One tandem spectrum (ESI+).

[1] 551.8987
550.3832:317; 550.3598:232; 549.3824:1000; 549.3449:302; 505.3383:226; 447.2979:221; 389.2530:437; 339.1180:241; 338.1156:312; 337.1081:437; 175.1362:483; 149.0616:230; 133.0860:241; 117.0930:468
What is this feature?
Low-mass fragments fit 117.0930 C6H13O2+. No formula scored well. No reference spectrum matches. RT = 7.9 min

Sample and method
Organism: Homo sapiens
MS platform: maXis
Study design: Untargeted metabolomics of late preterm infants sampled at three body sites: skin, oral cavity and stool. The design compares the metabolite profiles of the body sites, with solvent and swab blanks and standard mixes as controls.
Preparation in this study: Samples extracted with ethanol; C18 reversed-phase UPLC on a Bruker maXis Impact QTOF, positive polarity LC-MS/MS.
This injection: method: C18 RP-UPLC maXis Impact positive mode; material: oral cavity swab; clinical group: healthy late preterm infant
